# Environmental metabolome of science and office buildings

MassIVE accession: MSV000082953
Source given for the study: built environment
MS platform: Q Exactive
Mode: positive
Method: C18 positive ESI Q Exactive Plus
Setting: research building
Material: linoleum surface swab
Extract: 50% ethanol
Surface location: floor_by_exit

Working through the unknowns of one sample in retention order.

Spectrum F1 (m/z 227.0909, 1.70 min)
m/z 99.0439; int 109; assignment C5H7O2+ (loss of C6H8O3),
m/z 100.1119; int 999,
m/z 107.0854; int 99; assignment C8H11+ (loss of C3H4O5),
m/z 109.0645; int 93; assignment C7H9O+ (loss of C4H6O4),
m/z 109.1010; int 155; assignment C8H13+ (loss of C3H2O5),
m/z 121.1010; int 96; assignment C9H13+ (loss of C2H2O5),
m/z 123.0802; int 190; assignment C8H11O+ (loss of C3H4O4),
m/z 125.0959; int 194; assignment C8H13O+ (loss of C3H2O4),
m/z 149.0956; int 101; assignment C10H13O+ (loss of CH2O4),
m/z 151.1114; int 114,
m/z 163.9400; int 129,
m/z 167.0699; int 450; assignment C9H11O3+ (loss of C2H4O2),
m/z 178.0621; int 165; assignment C10H10O3+•,
m/z 181.0852; int 118; assignment C10H13O3+ (loss of CH2O2),
m/z 181.9505; int 131,
m/z 209.0799; int 195; assignment C11H13O4+ (loss of H2O),
m/z 209.1672; int 258,
m/z 227.0877; int 260
C11H15O5+; most likely C11H14O5 as [M+H]+. No structure assigned. Estimated probability 0.77.

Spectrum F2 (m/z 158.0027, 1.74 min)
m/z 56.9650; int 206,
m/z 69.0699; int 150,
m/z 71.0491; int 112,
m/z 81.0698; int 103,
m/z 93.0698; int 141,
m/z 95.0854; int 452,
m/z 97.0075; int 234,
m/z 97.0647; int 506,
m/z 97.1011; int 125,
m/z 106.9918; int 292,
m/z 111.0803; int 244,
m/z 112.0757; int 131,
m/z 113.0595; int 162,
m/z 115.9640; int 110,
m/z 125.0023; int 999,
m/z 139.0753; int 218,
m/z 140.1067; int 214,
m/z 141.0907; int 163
Formula: undetermined. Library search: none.

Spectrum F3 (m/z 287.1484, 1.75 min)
m/z 69.0334; int 60; assignment C4H5O+,
m/z 113.0595; int 999; assignment C6H9O2+ (loss of C8H14O4),
m/z 177.0673; int 200,
m/z 265.0317; int 65
Tentative composition C14H23O6+. A better scan would help confirm this. Estimated probability 0.73.
Ranked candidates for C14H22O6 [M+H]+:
  0.33 C=C(C)C(=O)OCCOCCOCCOC(=O)C(=C)C
  0.67 none of these

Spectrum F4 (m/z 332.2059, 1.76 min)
m/z 87.0439; int 78; assignment C4H7O2+,
m/z 105.0334; int 64; assignment C7H5O+,
m/z 137.0596; int 309; assignment C8H9O2+ (loss of C8H21NO4),
m/z 149.0595; int 999; assignment C9H9O2+ (loss of C7H21NO4),
m/z 150.0627; int 51,
m/z 167.0700; int 381; assignment C9H11O3+ (loss of C7H19NO3),
m/z 268.0486; int 52,
m/z 275.1098; int 302,
m/z 285.9922; int 99,
m/z 286.0591; int 106,
m/z 286.9869; int 55,
m/z 309.0082; int 194,
m/z 310.0036; int 104
C16H30NO6+; most likely C16H26O6 as [M+NH4]+. No structure assigned. A better scan would help confirm this. Estimated probability 0.72.

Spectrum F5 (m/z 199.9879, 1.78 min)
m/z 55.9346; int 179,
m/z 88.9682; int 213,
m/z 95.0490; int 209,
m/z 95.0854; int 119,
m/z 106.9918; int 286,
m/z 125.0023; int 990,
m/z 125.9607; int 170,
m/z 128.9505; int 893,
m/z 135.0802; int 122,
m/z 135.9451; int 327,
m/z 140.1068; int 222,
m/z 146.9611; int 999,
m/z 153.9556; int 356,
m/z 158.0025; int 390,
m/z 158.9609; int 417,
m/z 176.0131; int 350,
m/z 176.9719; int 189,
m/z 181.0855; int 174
Reads as iron adduct ion (FeC5H8N2O3+). Estimated probability 0.95.

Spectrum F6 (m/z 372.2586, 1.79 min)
m/z 73.0284; int 52; assignment C3H5O2+,
m/z 87.0440; int 107; assignment C4H7O2+,
m/z 89.0596; int 999; assignment C4H9O2+,
m/z 99.0441; int 40; assignment C5H7O2+,
m/z 103.0389; int 313; assignment C4H7O3+,
m/z 107.0704; int 41; assignment C4H11O3+,
m/z 133.0858; int 850,
m/z 147.0654; int 58; assignment C6H11O4+,
m/z 174.0755; int 73; assignment C7H12NO4+ (loss of C9H26O4),
m/z 177.1118; int 253; assignment C8H17O4+ (loss of C8H21NO4),
m/z 239.1482; int 47; assignment C10H23O6+ (loss of C6H15NO2),
m/z 283.1754; int 54; assignment C12H27O7+ (loss of C4H11NO),
m/z 327.2010; int 660; assignment C14H31O8+ (loss of C2H7N),
m/z 328.2043; int 74,
m/z 372.2585; int 107; assignment C16H38NO8+ (precursor)
C16H38NO8+; most likely C16H34O8 as [M+NH4]+. No structure assigned. Likely class: Organooxygen compounds. Estimated probability 0.86.
Ranked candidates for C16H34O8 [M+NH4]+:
  0.30 CCOCCOCCOCCOCCOCCOCCOCCO
  0.05 CCC(O)COCCOCCOCCOCCOCCOCCO
  0.65 none of these

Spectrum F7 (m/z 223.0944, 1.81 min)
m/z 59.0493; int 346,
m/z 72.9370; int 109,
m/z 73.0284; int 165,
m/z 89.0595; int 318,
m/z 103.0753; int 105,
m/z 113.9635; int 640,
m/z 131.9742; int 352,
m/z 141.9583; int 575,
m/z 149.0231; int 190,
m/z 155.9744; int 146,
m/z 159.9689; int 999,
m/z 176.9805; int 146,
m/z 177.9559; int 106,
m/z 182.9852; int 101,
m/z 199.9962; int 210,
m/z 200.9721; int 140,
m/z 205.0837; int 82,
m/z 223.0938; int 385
Tentative composition C10H16NaO4+. Another ion of the same compound would help confirm this. Some main peaks are unassigned, so the spectrum may be mixed.

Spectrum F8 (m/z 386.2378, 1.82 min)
m/z 87.0440; int 277; assignment C4H7O2+,
m/z 89.0595; int 664; assignment C4H9O2+,
m/z 103.0389; int 999; assignment C4H7O3+,
m/z 107.0703; int 44; assignment C4H11O3+,
m/z 131.0701; int 132; assignment C6H11O3+,
m/z 133.0858; int 640,
m/z 147.0649; int 154; assignment C6H11O4+,
m/z 151.0393; int 46; assignment C8H7O3+,
m/z 163.0962; int 44; assignment C7H15O4+,
m/z 175.0963; int 78; assignment C8H15O4+,
m/z 177.1124; int 163; assignment C8H17O4+,
m/z 191.0917; int 114; assignment C8H15O5+ (loss of C8H21NO4),
m/z 207.1221; int 81; assignment C9H19O5+ (loss of C7H17NO4),
m/z 235.1175; int 173,
m/z 254.1496; int 547,
m/z 323.1689; int 112; assignment C14H27O8+ (loss of C2H9NO),
m/z 341.1795; int 724; assignment C14H29O9+ (loss of C2H7N),
m/z 386.2398; int 259; assignment C16H36NO9+ (precursor)
C16H36NO9+; most likely C16H32O9 as [M+NH4]+. No structure assigned. Estimated probability 0.87.
Ranked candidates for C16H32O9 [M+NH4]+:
  0.15 CCOC(=O)COCCOCCOCCOCCOCCOCCO
  0.85 none of these

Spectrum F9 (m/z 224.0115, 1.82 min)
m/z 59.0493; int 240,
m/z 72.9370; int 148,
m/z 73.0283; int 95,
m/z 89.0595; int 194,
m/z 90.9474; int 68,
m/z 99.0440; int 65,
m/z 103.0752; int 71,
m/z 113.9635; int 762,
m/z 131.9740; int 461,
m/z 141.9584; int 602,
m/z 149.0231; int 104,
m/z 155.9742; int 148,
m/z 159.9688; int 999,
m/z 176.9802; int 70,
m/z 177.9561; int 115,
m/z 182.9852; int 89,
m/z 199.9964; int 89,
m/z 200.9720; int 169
Reads as iron adduct ion (FeC7H10N3O2+). Estimated probability 0.86.

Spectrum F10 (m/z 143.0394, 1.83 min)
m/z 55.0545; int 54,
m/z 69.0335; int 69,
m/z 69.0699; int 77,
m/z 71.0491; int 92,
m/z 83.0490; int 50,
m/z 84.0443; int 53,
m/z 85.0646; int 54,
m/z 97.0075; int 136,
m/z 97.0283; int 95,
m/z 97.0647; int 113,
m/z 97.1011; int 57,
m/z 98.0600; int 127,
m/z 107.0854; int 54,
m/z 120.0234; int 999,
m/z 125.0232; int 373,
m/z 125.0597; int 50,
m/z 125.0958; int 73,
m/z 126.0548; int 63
Fragments with one fitting formula: 98.0600 C5H8NO+, 97.0647 C6H9O+, 84.0443 C4H6NO+, 83.0490 C5H7O+, 71.0491 C4H7O+, 69.0699 C5H9+, 69.0335 C4H5O+. Formula: undetermined. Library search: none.

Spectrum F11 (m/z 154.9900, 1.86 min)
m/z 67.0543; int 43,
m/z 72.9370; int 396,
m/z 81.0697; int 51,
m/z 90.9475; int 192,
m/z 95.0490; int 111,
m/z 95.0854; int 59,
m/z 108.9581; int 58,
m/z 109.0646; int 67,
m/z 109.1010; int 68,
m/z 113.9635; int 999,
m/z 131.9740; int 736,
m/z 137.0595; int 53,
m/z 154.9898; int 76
Reads as inorganic or metal-containing ion. Estimated probability 0.80.

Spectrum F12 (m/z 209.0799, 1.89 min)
m/z 55.0181; int 282; assignment C3H3O+ (loss of C8H10O3),
m/z 84.9596; int 416,
m/z 102.9702; int 125,
m/z 121.0647; int 168; assignment C8H9O+ (loss of C3H4O3),
m/z 123.0803; int 136; assignment C8H11O+ (loss of C3H2O3),
m/z 143.9966; int 215,
m/z 149.0596; int 220; assignment C9H9O2+ (loss of C2H4O2),
m/z 149.0958; int 138,
m/z 151.0749; int 131; assignment C9H11O2+ (loss of C2H2O2),
m/z 167.9765; int 129,
m/z 177.0544; int 385; assignment C10H9O3+ (loss of CH4O),
m/z 178.0623; int 288; assignment C10H10O3+•,
m/z 181.0855; int 158; assignment C10H13O3+ (loss of CO),
m/z 185.9873; int 153,
m/z 186.9649; int 209,
m/z 191.0697; int 228; assignment C11H11O3+ (loss of H2O),
m/z 194.0573; int 191; assignment C10H10O4+•,
m/z 209.0793; int 999; assignment C11H13O4+ (precursor)
Tentative composition C11H13O4+. A better scan would help confirm this. Estimated probability 0.86.
Ranked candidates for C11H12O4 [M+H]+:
  0.07 Sinapaldehyde, COc1cc(C=CC=O)cc(OC)c1O
  0.04 3-(3-hydroxy-4,5-dimethoxyphenyl)prop-2-enal, COc1cc(C=CC=O)cc(O)c1OC (in silico)
  0.89 none of these

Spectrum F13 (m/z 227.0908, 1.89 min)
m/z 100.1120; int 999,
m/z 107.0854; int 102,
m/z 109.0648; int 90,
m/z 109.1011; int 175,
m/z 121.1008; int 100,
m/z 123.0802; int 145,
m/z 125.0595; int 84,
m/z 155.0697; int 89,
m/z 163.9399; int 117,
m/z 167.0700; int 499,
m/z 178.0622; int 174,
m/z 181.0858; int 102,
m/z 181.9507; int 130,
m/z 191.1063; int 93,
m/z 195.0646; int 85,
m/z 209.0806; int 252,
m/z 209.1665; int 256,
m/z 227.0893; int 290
C11H15O5+; most likely C11H14O5 as [M+H]+. No structure assigned.

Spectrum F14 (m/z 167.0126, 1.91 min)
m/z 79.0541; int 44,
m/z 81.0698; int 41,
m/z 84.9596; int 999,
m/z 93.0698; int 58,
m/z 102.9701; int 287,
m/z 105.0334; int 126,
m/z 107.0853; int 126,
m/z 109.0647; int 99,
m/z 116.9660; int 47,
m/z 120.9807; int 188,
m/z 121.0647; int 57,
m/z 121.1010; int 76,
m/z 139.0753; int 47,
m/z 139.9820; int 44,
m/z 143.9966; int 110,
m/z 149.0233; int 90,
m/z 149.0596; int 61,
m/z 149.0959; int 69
Reads as inorganic or metal-containing ion. A better scan would help confirm this. Estimated probability 0.78.

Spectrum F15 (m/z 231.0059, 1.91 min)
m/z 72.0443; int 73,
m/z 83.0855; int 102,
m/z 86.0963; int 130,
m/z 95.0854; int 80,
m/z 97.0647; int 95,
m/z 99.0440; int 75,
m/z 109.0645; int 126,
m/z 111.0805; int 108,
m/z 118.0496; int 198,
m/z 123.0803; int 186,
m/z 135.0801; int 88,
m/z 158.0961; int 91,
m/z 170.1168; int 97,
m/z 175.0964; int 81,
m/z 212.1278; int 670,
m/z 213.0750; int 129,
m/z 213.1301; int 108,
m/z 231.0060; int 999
Fragments with one fitting formula: 99.0440 C5H7O2+, 72.0443 C3H6NO+. Formula: undetermined. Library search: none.

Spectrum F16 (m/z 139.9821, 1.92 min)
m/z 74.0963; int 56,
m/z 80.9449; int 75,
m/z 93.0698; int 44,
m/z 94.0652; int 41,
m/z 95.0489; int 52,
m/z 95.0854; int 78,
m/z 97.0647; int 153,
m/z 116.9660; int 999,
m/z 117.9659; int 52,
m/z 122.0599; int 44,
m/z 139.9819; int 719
Formula: undetermined. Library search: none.

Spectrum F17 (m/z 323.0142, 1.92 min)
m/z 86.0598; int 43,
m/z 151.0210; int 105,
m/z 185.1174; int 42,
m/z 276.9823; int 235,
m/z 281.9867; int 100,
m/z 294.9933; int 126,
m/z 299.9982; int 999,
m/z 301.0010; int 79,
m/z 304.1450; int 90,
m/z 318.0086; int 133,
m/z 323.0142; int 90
Reads as iron adduct ion (FeC12H15N2O3S+). Estimated probability 0.56.

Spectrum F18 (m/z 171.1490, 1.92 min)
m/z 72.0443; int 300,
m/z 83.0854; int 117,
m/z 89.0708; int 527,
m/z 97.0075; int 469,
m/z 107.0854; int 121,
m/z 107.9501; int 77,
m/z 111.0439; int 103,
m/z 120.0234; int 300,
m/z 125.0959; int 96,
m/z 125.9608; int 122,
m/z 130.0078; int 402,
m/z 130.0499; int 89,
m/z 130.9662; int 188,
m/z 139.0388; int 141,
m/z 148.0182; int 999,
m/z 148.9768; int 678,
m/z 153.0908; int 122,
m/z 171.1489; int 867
Composition C9H19N2O+; not identified further. A better scan would help confirm this. Some main peaks are unassigned, so the spectrum may be mixed.

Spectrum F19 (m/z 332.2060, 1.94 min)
m/z 87.0440; int 87; assignment C4H7O2+,
m/z 105.0334; int 77; assignment C7H5O+,
m/z 137.0596; int 270; assignment C8H9O2+ (loss of C8H21NO4),
m/z 149.0595; int 999; assignment C9H9O2+ (loss of C7H21NO4),
m/z 150.0625; int 66,
m/z 167.0701; int 339; assignment C9H11O3+ (loss of C7H19NO3),
m/z 177.0672; int 144,
m/z 275.1096; int 74,
m/z 285.9918; int 87,
m/z 286.0589; int 90,
m/z 287.0807; int 118,
m/z 309.0081; int 177,
m/z 310.0046; int 85,
m/z 332.2068; int 41; assignment C16H30NO6+ (precursor)
C16H30NO6+; most likely C16H26O6 as [M+NH4]+. No structure assigned. A better scan would help confirm this. Estimated probability 0.72.

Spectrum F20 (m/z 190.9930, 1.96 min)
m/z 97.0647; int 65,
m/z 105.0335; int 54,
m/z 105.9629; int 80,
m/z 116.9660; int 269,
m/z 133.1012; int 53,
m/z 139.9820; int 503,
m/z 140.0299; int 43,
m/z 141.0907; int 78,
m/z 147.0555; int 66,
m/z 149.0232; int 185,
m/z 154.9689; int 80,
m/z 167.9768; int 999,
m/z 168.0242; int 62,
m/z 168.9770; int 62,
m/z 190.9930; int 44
Reads as inorganic or metal-containing ion. Estimated probability 0.80.

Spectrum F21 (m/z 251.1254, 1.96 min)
m/z 59.0493; int 51; assignment C3H7O+ (loss of C9H13NaO3),
m/z 85.0647; int 27; assignment C5H9O+ (loss of C7H11NaO3),
m/z 87.0441; int 31; assignment C4H7O2+ (loss of C8H13NaO2),
m/z 91.0541; int 100; assignment C7H7+ (loss of C5H13NaO4),
m/z 99.0439; int 29; assignment C5H7O2+ (loss of C7H13NaO2),
m/z 109.0646; int 26; assignment C7H9O+ (loss of C5H11NaO3),
m/z 125.0595; int 26; assignment C7H9O2+ (loss of C5H11NaO2),
m/z 133.1008; int 26,
m/z 143.0702; int 33; assignment C7H11O3+ (loss of C5H9NaO),
m/z 148.0181; int 37,
m/z 158.1172; int 31,
m/z 173.0804; int 35; assignment C8H13O4+ (loss of C4H7Na),
m/z 191.0698; int 28,
m/z 192.0782; int 29,
m/z 216.1013; int 29,
m/z 217.1066; int 112,
m/z 233.1156; int 34,
m/z 251.1249; int 999; assignment C12H20NaO4+ (precursor)
C12H20NaO4+; most likely C12H20O4 as [M+Na]+. No structure assigned. A better scan would help confirm this. Estimated probability 0.76.

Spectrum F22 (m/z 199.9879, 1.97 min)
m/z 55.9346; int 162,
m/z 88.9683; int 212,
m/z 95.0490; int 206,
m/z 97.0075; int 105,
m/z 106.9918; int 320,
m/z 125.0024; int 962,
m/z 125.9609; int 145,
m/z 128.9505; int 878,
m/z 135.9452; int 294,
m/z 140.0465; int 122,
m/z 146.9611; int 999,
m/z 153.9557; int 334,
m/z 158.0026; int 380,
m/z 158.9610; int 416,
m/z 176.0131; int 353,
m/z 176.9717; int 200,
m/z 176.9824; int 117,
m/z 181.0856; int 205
Reads as iron adduct ion (FeC5H8N2O3+). Estimated probability 0.95.

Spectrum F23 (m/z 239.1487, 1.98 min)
m/z 59.0493; int 80; assignment C3H7O+ (loss of C7H16O5),
m/z 89.0596; int 999; assignment C4H9O2+ (loss of C6H14O4),
m/z 95.0489; int 44; assignment C6H7O+ (loss of C4H16O5),
m/z 99.0439; int 49; assignment C5H7O2+ (loss of C5H16O4),
m/z 105.0335; int 142; assignment C7H5O+ (loss of C3H18O5),
m/z 123.0800; int 41; assignment C8H11O+ (loss of C2H12O5),
m/z 133.0858; int 391,
m/z 163.0752; int 126,
m/z 177.1118; int 48; assignment C8H17O4+ (loss of C2H6O2),
m/z 179.1060; int 41,
m/z 193.0850; int 49,
m/z 195.1223; int 95; assignment C8H19O5+ (loss of C2H4O),
m/z 221.1157; int 59,
m/z 239.1483; int 86; assignment C10H23O6+ (precursor)
Likely pentaethylene glycol, OCCOCCOCCOCCOCCO or a close isomer (C10H22O6, [M+H]+). Likely class: Organooxygen compounds. Estimated probability 0.70.
Ranked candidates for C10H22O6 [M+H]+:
  0.38 pentaethylene glycol, OCCOCCOCCOCCOCCO
  0.62 none of these

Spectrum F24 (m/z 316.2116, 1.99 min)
m/z 62.0602; int 58; assignment C2H8NO+,
m/z 81.0698; int 51; assignment C6H9+,
m/z 87.0439; int 165; assignment C4H7O2+,
m/z 102.0912; int 999; assignment C5H12NO+,
m/z 123.1166; int 221; assignment C9H15+ (loss of C7H15NO5),
m/z 149.0595; int 99; assignment C9H9O2+ (loss of C7H21NO3),
m/z 150.0629; int 72,
m/z 175.0962; int 47; assignment C8H15O4+ (loss of C8H15NO),
m/z 293.0265; int 78,
m/z 316.2112; int 677; assignment C16H30NO5+ (precursor)
C16H30NO5+; most likely C16H29NO5 as [M+H]+. No structure assigned. Estimated probability 0.72.
Ranked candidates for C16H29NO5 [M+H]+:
  0.22 COC(=O)CCC(=O)OCCN1C(C)(C)CC(O)CC1(C)C
  0.09 CC1(C)CC(OC(=O)CCCC(=O)O)CC(C)(C)N1CCO (in silico)
  0.06 C=C(CC(=O)OC)OOCCN1C(C)(C)CC(O)CC1(C)C
  0.63 none of these

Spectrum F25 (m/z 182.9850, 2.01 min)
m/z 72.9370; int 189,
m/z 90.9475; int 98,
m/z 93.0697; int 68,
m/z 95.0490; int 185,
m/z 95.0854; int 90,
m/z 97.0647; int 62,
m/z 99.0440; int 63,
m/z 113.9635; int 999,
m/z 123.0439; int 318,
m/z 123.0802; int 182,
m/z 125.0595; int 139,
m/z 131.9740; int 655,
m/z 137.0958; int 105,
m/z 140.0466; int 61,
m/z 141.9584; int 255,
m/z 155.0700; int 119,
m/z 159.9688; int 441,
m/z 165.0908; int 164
Reads as iron adduct ion (FeC5H7N2O2+). Estimated probability 0.88.
